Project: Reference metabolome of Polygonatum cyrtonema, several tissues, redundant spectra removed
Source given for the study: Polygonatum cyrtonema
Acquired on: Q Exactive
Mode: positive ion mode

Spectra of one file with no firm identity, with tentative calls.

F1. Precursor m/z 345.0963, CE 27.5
137.0232/8 C7H5O3+
287.0545/23 C15H11O6+
299.0546/4 C16H11O6+
301.0702/5 C16H13O6+
315.0495/5 C16H11O7+
329.0653/13 C17H13O7+
330.0728/72 C17H14O7+•
345.0963/100 precursor
Assignment: Likely Pachypodol, COc1cc(O)c2c(=O)c(OC)c(-c3ccc(O)c(OC)c3)oc2c1 or a close isomer (C18H16O7, [M+H]+). Likely class: Flavonoids. (p = 0.84).
Possible structures for C18H16O7 [M+H]+ (probability): 0.49 Pachypodol, COc1cc(O)c2c(=O)c(OC)c(-c3ccc(O)c(OC)c3)oc2c1; 0.11 Ayanin, COc1cc(O)c2c(=O)c(OC)c(-c3ccc(OC)c(O)c3)oc2c1; 0.40 something else

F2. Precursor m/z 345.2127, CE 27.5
55.0550/9 C4H7+
69.0706/7 C5H9+
70.0658/33 C4H8N+
72.0814/100 C4H10N+
84.0448/9 C4H6NO+
84.0812/18 C5H10N+
86.0969/63 C5H12N+
87.0557/9 C3H7N2O+
98.0239/5 C4H4NO2+
116.0708/14 C5H10NO2+
124.0757/5 C7H10NO+
127.0865/13 C6H11N2O+
129.1021/14 C6H13N2O+
141.1020/18 C7H13N2O+
166.0856/5 C9H12NO2+
169.0968/12 C8H13N2O2+
186.1235/37 C8H16N3O2+
200.1396/9 C9H18N3O2+
201.1232/8 C9H17N2O3+
213.1230/9 C10H17N2O3+
214.1180/19 C9H16N3O3+
246.1450/5 C10H20N3O4+
Assignment: C15H29N4O5+; most likely C15H28N4O5 as [M+H]+. No structure assigned. (p = 0.89).
Possible structures for C15H28N4O5 [M+H]+ (probability): 0.17 Val-Asn-Ile, CCC(C)C(NC(=O)C(CC(N)=O)NC(=O)C(N)C(C)C)C(=O)O; 0.14 Val-Asn-Leu, CC(C)CC(NC(=O)C(CC(N)=O)NC(=O)C(N)C(C)C)C(=O)O; 0.69 something else

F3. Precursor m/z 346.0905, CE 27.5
72.0814/5 C4H10N+
81.0341/7 C5H5O+
113.0000/10 CH6O4P+
136.0616/100 C5H6N5+
Assignment: [M+H]+ of C11H16N5O6P; a weak lead is COP(=O)(O)OCC1OC(n2cnc3c(N)ncnc32)CC1O or something close to it. (p = 0.51).
Possible structures for C11H16N5O6P [M+H]+ (probability): 0.14 COP(=O)(O)OCC1OC(n2cnc3c(N)ncnc32)CC1O; 0.13 COC1CC(n2cnc3c(N)ncnc32)OC1COP(=O)(O)O; 0.73 something else

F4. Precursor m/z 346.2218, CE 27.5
56.0503/7 C3H6N+
70.0658/14 C4H8N+
74.0607/12 C3H8NO+
81.0705/4 C6H9+
84.0450/12 C4H6NO+
84.0812/5 C5H10N+
86.0969/35 C5H12N+
101.0713/9
142.1226/6 C8H16NO+
143.1176/5
152.1434/5 C10H18N+
180.1381/16 C11H18NO+
187.1439/52
198.1486/15 C11H20NO2+
215.1388/17
224.1641/7 C13H22NO2+
252.1593/15 C14H22NO3+
270.1696/100 C14H24NO4+
271.1729/4
314.1960/9 C16H28NO5+
Assignment: Best ion formula, uncertain: C17H32NO6+. (p = 0.68)

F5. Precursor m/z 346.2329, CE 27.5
56.0503/9 C3H6N+
58.0658/5 C3H8N+
70.0657/5 C4H8N+
74.0607/27 C3H8NO+
84.0449/9 C4H6NO+
86.0969/69 C5H12N+
101.0713/23 C4H9N2O+
132.1016/5 C6H14NO2+
142.1225/12 C8H16NO+
143.1177/8 C7H15N2O+
187.1439/100 C9H19N2O2+
215.1388/32 C10H19N2O3+
Assignment: [M+H]+ of C16H31N3O5; a weak lead is Thr-Leu-Ile, CCC(C)C(NC(=O)C(CC(C)C)NC(=O)C(N)C(C)O)C(=O)O or something close to it. Likely class: Polypeptides. (p = 0.52).
Possible structures for C16H31N3O5 [M+H]+ (probability): 0.13 Thr-Ile-Ile, CCC(C)C(NC(=O)C(NC(=O)C(N)C(C)O)C(C)CC)C(=O)O; 0.07 Thr-Ile-Leu, CCC(C)C(NC(=O)C(N)C(C)O)C(=O)NC(CC(C)C)C(=O)O; 0.05 Thr-Leu-Ile, CCC(C)C(NC(=O)C(CC(C)C)NC(=O)C(N)C(C)O)C(=O)O; 0.75 something else

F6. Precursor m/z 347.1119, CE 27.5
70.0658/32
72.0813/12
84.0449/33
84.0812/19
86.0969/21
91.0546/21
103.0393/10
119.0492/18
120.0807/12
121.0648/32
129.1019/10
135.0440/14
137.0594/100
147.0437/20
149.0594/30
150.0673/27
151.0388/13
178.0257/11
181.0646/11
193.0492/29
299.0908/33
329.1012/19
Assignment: Mass differences fit H2O to 329.1012. Fragments with one fitting formula: 121.0648 C8H9O+, 120.0807 C8H10N+, 103.0393 C4H7O3+, 91.0546 C7H7+, 86.0969 C5H12N+, 84.0812 C5H10N+, 84.0449 C4H6NO+, 72.0813 C4H10N+, 70.0658 C4H8N+. No formula scored well. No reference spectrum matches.

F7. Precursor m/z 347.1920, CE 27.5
56.0502/4 C3H6N+
60.0452/14 C2H6NO+
70.0658/9 C4H8N+
72.0814/30 C4H10N+
74.0607/8 C3H8NO+
83.0611/5 C4H7N2+
84.0449/32 C4H6NO+
84.0813/13 C5H10N+
85.0289/5 C4H5O2+
86.0969/43 C5H12N+
87.0558/7 C3H7N2O+
101.0713/7 C4H9N2O+
106.0501/6 C3H8NO3+
129.1022/9 C6H13N2O+
130.0498/30 C5H8NO3+
136.0616/100
147.0762/34 C5H11N2O3+
173.1283/23 C8H17N2O2+
187.1438/7 C9H19N2O2+
201.1230/5 C9H17N2O3+
Assignment: Composition C14H27N4O6+; not identified further. (p = 0.96)

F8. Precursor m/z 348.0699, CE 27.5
84.0449/4 C4H6NO+
85.0290/5 C4H5O2+
86.0969/8 C5H12N+
136.0617/100 C5H6N5+ protonated adenine
348.0698/6 precursor
Assignment: Likely adenosine 5'-monophosphate, Nc1ncnc2c1ncn2C1OC(COP(=O)(O)O)C(O)C1O (C10H14N5O7P, [M+H]+). Likely class: Purine nucleotides. (p = 0.76).
Possible structures for C10H14N5O7P [M+H]+ (probability): 0.76 adenosine 5'-monophosphate, Nc1ncnc2c1ncn2C1OC(COP(=O)(O)O)C(O)C1O; 0.05 2'-Adenylic acid, Nc1ncnc2c1ncn2C1OC(CO)C(O)C1OP(=O)(O)O; 0.04 3'-AMP, Nc1ncnc2c1ncn2C1OC(CO)C(OP(=O)(O)O)C1O; 0.03 7-(5-O-phosphono-ribofuranosyl)-7H-purin-2-amine, N=c1nc2ncn(C3OC(COP(=O)(O)O)C(O)C3O)c2c[nH]1; 0.12 something else

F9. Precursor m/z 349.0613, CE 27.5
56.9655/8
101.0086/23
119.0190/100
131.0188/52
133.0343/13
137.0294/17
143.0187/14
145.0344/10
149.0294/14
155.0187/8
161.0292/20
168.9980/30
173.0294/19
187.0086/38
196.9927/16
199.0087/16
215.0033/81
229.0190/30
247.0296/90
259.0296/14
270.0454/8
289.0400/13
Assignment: Mass differences fit C2H4O2 to 289.0400, C6H10O5 to 187.0086, C6H8O6 to 173.0294, C6H12O6 to 168.9980. No formula scored well. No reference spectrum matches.

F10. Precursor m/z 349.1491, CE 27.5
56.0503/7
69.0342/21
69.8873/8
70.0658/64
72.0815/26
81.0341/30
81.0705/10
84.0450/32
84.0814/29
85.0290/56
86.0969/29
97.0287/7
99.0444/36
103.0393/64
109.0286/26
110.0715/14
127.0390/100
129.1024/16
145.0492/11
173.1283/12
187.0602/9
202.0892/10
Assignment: Fragments with one fitting formula: 173.1283 C8H17N2O2+, 129.1024 C6H13N2O+, 127.0390 C6H7O3+, 110.0715 C5H8N3+, 109.0286 C6H5O2+, 103.0393 C4H7O3+, 99.0444 C5H7O2+, 97.0287 C5H5O2+, 86.0969 C5H12N+, 85.0290 C4H5O2+, 84.0814 C5H10N+, 84.0450 C4H6NO+, 81.0705 C6H9+, 81.0341 C5H5O+, 72.0815 C4H10N+. No formula scored well. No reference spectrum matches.

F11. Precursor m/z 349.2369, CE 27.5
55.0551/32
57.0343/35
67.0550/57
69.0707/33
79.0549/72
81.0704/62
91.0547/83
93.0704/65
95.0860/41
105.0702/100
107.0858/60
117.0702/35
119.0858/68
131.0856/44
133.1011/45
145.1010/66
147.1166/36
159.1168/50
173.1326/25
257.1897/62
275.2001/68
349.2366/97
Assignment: Fragments with one fitting formula: 173.1326 C13H17+, 159.1168 C12H15+, 147.1166 C11H15+, 145.1010 C11H13+, 133.1011 C10H13+, 131.0856 C10H11+, 119.0858 C9H11+, 117.0702 C9H9+, 107.0858 C8H11+, 105.0702 C8H9+, 95.0860 C7H11+, 93.0704 C7H9+, 91.0547 C7H7+, 81.0704 C6H9+, 79.0549 C6H7+. No formula scored well. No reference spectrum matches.

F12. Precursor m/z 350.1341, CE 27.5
69.0342/8 C4H5O+
86.0969/4 C5H12N+
120.0808/8 C8H10N+
145.0758/15 C9H9N2+
147.0914/20 C9H11N2+
159.0915/9 C10H11N2+
191.0812/100 C10H11N2O2+
216.0762/9 C11H10N3O2+
263.1387/7 C14H19N2O3+
307.1283/52 C15H19N2O5+
350.1340/45 precursor
Assignment: C16H20N3O6+; most likely C16H19N3O6 as [M+H]+. No structure assigned. (p = 0.75)

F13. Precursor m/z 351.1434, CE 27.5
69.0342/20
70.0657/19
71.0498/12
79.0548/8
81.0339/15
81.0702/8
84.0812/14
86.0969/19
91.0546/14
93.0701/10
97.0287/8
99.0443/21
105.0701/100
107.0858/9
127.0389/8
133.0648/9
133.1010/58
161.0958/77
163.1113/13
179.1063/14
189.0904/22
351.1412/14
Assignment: Mass differences fit C6H10O5 to 189.0904. Fragments with one fitting formula: 161.0958 C11H13O+, 133.1010 C10H13+, 127.0389 C6H7O3+, 107.0858 C8H11+, 105.0701 C8H9+, 99.0443 C5H7O2+, 97.0287 C5H5O2+, 93.0701 C7H9+, 91.0546 C7H7+, 86.0969 C5H12N+, 84.0812 C5H10N+, 81.0702 C6H9+, 81.0339 C5H5O+, 79.0548 C6H7+, 71.0498 C4H7O+, 70.0657 C4H8N+. No formula scored well. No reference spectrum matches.

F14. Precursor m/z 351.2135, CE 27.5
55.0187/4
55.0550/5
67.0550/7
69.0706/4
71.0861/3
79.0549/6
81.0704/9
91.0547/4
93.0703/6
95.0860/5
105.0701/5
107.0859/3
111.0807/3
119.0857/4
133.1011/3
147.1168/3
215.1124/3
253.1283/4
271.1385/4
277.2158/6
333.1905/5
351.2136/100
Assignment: Fragments with one fitting formula: 147.1168 C11H15+, 133.1011 C10H13+, 119.0857 C9H11+, 111.0807 C7H11O+, 107.0859 C8H11+, 105.0701 C8H9+, 95.0860 C7H11+, 93.0703 C7H9+, 91.0547 C7H7+, 81.0704 C6H9+, 79.0549 C6H7+, 71.0861 C5H11+. No formula scored well. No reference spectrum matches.

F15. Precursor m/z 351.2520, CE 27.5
67.0549/21 C5H7+
79.0548/29 C6H7+
81.0704/52 C6H9+
91.0546/21 C7H7+
93.0702/41 C7H9+
95.0859/22 C7H11+
105.0700/23 C8H9+
107.0857/24 C8H11+
109.0649/14 C7H9O+
111.0442/11 C6H7O2+
119.0856/24 C9H11+
121.1012/20 C9H13+
133.1011/22 C10H13+
135.1167/18 C10H15+
137.0595/100 C8H9O2+
147.1165/23 C11H15+
149.1323/12 C11H17+
161.1323/18 C12H17+
241.1948/15 C18H25+
259.2054/36 C18H27O+
277.1797/37 C17H25O3+
351.2524/21 precursor
Assignment: Tentatively the lipid MG 18:4 (C21H34O4, [M+H]+). (p = 0.53)

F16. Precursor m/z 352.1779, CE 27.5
55.0550/26 C4H7+
67.0549/36 C5H7+
70.0658/78 C4H8N+
71.0498/23 C4H7O+
72.0814/22 C4H10N+
74.0065/20 C2H4NS+
79.0547/21 C6H7+
81.0704/51 C6H9+
84.0813/45 C5H10N+
86.0969/33 C5H12N+
93.0703/30 C7H9+
95.0859/29 C7H11+
97.0651/44 C6H9O+
120.0114/29 C3H6NO2S+
120.0808/24 C8H10N+
122.0270/24 C3H8NO2S+
129.1022/31
177.1272/21 C12H17O+
195.1375/40 C12H19O2+
213.1483/95 C12H21O3+
316.1576/24 C15H26NO4S+
334.1679/100 C15H28NO5S+
Assignment: C15H30NO6S+; most likely C15H29NO6S as [M+H]+. No structure assigned. Likely class: Carboxylic acids and derivatives. (p = 0.90)

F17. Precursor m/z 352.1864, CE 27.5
55.0550/6 C4H7+
56.0503/4 C3H6N+
60.0451/22 C2H6NO+
70.0658/33 C4H8N+
72.0814/71 C4H10N+
84.0449/5 C4H6NO+
84.0814/15 C5H10N+
86.0969/18 C5H12N+
87.0558/16 C3H7N2O+
110.0715/5 C5H8N3+
114.0915/22 C6H12NO+
120.0809/34 C8H10N+
129.1020/9 C6H13N2O+
136.0757/9 C8H10NO+
159.1127/100 C7H15N2O2+
166.0863/14 C9H12NO2+
187.1075/24 C8H15N2O3+
Assignment: [M+H]+ of C17H25N3O5; a weak lead is Val-Ser-Phe, CC(C)C(N)C(=O)NC(CO)C(=O)NC(Cc1ccccc1)C(=O)O or something close to it. (p = 0.67).
Possible structures for C17H25N3O5 [M+H]+ (probability): 0.67 Val-Ser-Phe, CC(C)C(N)C(=O)NC(CO)C(=O)NC(Cc1ccccc1)C(=O)O; 0.04 Ser-Val-Phe, CC(C)C(NC(=O)C(N)CO)C(=O)NC(Cc1ccccc1)C(=O)O; 0.29 something else

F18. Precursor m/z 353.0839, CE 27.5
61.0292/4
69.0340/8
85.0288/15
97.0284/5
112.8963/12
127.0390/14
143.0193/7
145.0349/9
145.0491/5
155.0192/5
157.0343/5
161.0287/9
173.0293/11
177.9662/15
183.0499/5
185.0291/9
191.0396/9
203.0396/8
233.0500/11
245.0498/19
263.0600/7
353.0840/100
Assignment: Fragments with one fitting formula: 127.0390 C6H7O3+, 97.0284 C5H5O2+, 85.0288 C4H5O2+, 69.0340 C4H5O+. No formula scored well. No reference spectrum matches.

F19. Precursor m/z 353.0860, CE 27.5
65.0392/6 C5H5+
70.0074/10
91.0547/26 C7H7+
119.0493/33 C8H7O+
147.0438/100 C9H7O2+
148.0468/7
165.0547/10 C9H9O3+
167.0702/5 C9H11O3+
Assignment: C16H17O9+; most likely C16H16O9 as [M+H]+. No structure assigned. (p = 0.71).
Possible structures for C16H16O9 [M+H]+ (probability): 0.09 COC(=O)CC(C(=O)O)C(OC(=O)C=Cc1ccc(O)cc1)C(=O)O; 0.03 COC(=O)C(CC(=O)O)C(OC(=O)C=Cc1ccc(O)cc1)C(=O)O (in silico); 0.88 something else

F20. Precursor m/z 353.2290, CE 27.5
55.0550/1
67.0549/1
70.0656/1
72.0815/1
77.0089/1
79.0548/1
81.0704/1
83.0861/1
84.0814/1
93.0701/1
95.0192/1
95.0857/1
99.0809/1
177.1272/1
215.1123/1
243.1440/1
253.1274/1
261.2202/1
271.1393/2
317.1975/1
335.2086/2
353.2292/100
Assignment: Fragments with one fitting formula: 99.0809 C6H11O+, 95.0857 C7H11+, 93.0701 C7H9+, 84.0814 C5H10N+, 83.0861 C6H11+, 81.0704 C6H9+, 79.0548 C6H7+, 70.0656 C4H8N+, 67.0549 C5H7+. No formula scored well. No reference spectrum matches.

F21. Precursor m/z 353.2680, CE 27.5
55.0551/13 C4H7+
67.0550/91 C5H7+
69.0705/13 C5H9+
79.0548/42 C6H7+
81.0705/100 C6H9+
91.0546/22 C7H7+
93.0703/53 C7H9+
95.0860/71 C7H11+
105.0703/20 C8H9+
107.0858/34 C8H11+
109.1014/36 C8H13+
119.0854/13 C9H11+
121.1013/31 C9H13+
123.1167/18 C9H15+
131.0854/19 C10H11+
135.1167/23 C10H15+
145.1013/13 C11H13+
149.1323/16 C11H17+
173.1323/12 C13H17+
243.2104/20 C18H27+
261.2212/77 C18H29O+
353.2682/20 precursor
Assignment: Tentatively the lipid MG 18:3 (C21H36O4, [M+H]+). (p = 0.57)

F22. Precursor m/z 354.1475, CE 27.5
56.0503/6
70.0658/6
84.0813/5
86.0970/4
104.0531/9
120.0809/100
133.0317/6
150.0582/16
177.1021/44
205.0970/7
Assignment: Formula candidates: C16H24N3O4S+ 0.54. Under C16H24N3O4S+: assigned ions: 205.0970 C11H13N2O2+, 177.1021 C10H13N2O+, 150.0582 C5H12NO2S+, 133.0317 C5H9O2S+, 120.0809 C8H10N+, 104.0531 C4H10NS+, 86.0970 C5H12N+, 84.0813 C5H10N+, 70.0658 C4H8N+, 56.0503 C3H6N+. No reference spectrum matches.
